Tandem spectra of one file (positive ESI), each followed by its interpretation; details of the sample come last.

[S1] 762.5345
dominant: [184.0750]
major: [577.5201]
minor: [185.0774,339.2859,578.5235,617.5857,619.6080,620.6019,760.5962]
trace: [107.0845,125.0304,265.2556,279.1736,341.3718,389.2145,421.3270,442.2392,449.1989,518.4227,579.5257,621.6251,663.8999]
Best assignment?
Best ion formula, uncertain: C42H78NNaO7P+. Another ion of the same compound would help confirm this. (p = 0.73). tR 9.3 min.
Peaks:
  620.6019: C40H78NO3+
  617.5857: C39H78NaO3+
  442.2392: C22H37NO6P+

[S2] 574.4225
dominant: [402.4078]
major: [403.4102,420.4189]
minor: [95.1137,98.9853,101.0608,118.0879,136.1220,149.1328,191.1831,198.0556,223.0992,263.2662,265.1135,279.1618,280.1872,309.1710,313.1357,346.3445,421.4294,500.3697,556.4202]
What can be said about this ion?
Small ions: 149.1328 C11H17+, 101.0608 C5H9O2+. No formula scored well. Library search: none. tR 9.5 min.

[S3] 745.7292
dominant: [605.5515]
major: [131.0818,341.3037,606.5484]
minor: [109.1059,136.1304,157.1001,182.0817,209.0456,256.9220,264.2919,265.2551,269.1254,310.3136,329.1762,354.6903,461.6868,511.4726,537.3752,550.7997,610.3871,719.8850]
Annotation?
Small ions: 131.0818 C5H11N2O2+. No formula scored well. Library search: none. tR 13.5 min.

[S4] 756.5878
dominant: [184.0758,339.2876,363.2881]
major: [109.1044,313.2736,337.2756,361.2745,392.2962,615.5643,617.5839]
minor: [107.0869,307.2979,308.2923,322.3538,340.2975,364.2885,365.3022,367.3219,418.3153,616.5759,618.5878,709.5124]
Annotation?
The ion is C43H83NO7P+. tR 9.3 min.

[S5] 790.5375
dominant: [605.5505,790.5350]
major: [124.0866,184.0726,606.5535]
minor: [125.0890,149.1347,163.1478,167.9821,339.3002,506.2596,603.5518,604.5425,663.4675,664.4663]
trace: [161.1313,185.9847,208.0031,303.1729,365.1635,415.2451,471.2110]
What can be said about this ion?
No formula scored well. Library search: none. tR 13.1 min.

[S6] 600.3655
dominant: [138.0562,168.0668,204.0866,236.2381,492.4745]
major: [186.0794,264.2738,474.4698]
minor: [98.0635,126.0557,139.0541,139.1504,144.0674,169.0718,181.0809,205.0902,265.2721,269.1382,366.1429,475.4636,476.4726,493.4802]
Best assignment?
Small ions: 168.0668 C8H10NO3+, 138.0562 C7H8NO2+, 126.0557 C6H8NO2+. No formula scored well. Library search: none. tR 9.0 min.

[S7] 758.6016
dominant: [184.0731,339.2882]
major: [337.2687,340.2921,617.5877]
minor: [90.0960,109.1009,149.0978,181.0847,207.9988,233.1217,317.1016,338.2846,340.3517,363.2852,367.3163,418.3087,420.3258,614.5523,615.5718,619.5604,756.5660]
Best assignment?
Best ion formula, uncertain: C43H85NO7P+. Class: Glycerophospholipids. (p = 0.74). tR 10.3 min.
Peaks:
  617.5877: C41H77O3+
  615.5718: C41H75O3+
  614.5523: C40H72NO3+
  420.3258: C22H47NO4P+
  418.3087: C22H45NO4P+
  184.0731: C9H12O4+•
  149.0978: C10H13O+
  109.1009: C8H13+

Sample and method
Sample origin: Homo sapiens
Acquired on: maXis
Method: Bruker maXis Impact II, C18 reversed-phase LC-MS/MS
Extract: ethyl acetate and methanol
Clinical group: cystic fibrosis
Material: sputum
Data set: Longitudinal CF Sputum Samples
Tags: Cystic Fibrosis
Repository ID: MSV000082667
